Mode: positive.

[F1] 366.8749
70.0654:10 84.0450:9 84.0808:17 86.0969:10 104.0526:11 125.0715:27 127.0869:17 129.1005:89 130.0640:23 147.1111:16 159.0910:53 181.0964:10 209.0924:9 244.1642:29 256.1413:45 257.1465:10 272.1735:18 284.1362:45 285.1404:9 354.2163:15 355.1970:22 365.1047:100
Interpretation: By mass alone: 147.1111 C6H15N2O2+, 130.0640 C9H8N+, 86.0969 C5H12N+, 84.0808 C5H10N+, 84.0450 C4H6NO+, 70.0654 C4H8N+. Eluted at 209 s.

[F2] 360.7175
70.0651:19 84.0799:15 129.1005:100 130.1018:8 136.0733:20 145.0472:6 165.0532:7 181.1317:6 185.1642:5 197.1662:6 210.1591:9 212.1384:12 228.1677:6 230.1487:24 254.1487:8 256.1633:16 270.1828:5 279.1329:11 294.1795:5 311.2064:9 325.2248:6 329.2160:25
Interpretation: By mass alone: 84.0799 C5H10N+, 70.0651 C4H8N+. Eluted at 208 s.

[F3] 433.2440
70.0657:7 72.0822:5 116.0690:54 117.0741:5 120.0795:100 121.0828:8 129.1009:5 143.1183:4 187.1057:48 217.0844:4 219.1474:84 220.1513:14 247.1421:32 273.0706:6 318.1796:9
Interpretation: [M+H]+ of C22H32N4O5; probably CC(NC(=O)C(NC(=O)C(N)Cc1ccccc1)C(C)C)C(=O)N1CCCC1C(=O)O or a near isomer. Eluted at 205 s.
Fragment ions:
  70.0657 C4H8N+
  116.0690 C5H10NO2+
  120.0795 C8H10N+
  129.1009 C6H13N2O+
  187.1057 C8H15N2O3+
  217.0844 C13H13O3+
  219.1474 C13H19N2O+
  247.1421 C14H19N2O2+ (loss of C8H14N2O3)
  318.1796 C17H24N3O3+ (loss of C5H9NO2)
Candidates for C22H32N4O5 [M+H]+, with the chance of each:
  CC(NC(=O)C(NC(=O)C(N)Cc1ccccc1)C(C)C)C(=O)N1CCCC1C(=O)O, p=77%
  something else, p=23%

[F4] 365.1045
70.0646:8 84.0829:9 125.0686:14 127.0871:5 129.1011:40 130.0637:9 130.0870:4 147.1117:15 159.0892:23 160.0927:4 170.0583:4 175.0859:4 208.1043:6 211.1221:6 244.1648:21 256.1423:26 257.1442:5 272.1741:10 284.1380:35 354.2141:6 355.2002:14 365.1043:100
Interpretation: By mass alone: 130.0637 C9H8N+, 70.0646 C4H8N+. Eluted at 209 s.

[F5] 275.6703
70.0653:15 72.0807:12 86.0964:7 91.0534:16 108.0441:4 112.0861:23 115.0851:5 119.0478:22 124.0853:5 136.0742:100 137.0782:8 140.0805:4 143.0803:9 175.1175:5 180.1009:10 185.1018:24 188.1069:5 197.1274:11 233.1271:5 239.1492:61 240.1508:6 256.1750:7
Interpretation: By mass alone: 72.0807 C4H10N+, 70.0653 C4H8N+. Eluted at 192 s.

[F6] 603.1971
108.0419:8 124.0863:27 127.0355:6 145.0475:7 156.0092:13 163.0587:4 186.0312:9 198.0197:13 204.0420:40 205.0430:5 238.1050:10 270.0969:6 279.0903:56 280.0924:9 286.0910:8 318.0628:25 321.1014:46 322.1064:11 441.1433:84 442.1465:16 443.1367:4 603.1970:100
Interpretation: [M+H]+ of C24H34N4O12S; a weak lead is Cc1cc(C)nc(NS(=O)(=O)c2ccc(NC3OC(CO)C(OC4OC(CO)C(O)C(O)C4O)C(O)C3O)cc2)n1 or something close to it. Eluted at 60 s.
Fragment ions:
  124.0863 C6H10N3+
  145.0475 C6H9O4+
  156.0092 C6H6NO2S+
  163.0587 C6H11O5+
  198.0197 C8H8NO3S+
  238.1050 C12H16NO4+
  603.1970 C24H35N4O12S+ (precursor)
Candidates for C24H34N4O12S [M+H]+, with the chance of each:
  Cc1cc(C)nc(NS(=O)(=O)c2ccc(NC3OC(CO)C(OC4OC(CO)C(O)C(O)C4O)C(O)C3O)cc2)n1, p=63%
  something else, p=37%

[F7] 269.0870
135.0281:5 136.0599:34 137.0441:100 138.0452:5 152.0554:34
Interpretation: [M+H]+ of C10H12N4O5, probably Inosine, O=c1nc[nH]c2c1ncn2C1OC(CO)C(O)C1O. Likely class: Purine nucleosides. Eluted at 23 s.
Fragment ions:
  136.0599 C4H10NO4+ (loss of C6H3N3O)
  137.0441 C5H5N4O+ (piece *n1cnc2c(=O)nc[nH]c21)
  152.0554 C4H10NO5+ (loss of C6H3N3)
Candidates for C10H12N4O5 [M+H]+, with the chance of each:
  Inosine, O=c1nc[nH]c2c1ncn2C1OC(CO)C(O)C1O, p=88%
  something else, p=12%

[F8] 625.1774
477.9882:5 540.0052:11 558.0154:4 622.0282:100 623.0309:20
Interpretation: The ion is C28H33O16+. Some main peaks are unassigned, so the spectrum may be mixed. Eluted at 76 s.

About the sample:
Source given for the study: food metagenome
Instrument: maXis
Method: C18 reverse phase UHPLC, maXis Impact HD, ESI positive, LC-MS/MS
Material: Bechamel Lasagna
Extract: ethanol-water (19:1)
Food source: complex
Project: GFOP - Food - Italy - Italy plate1
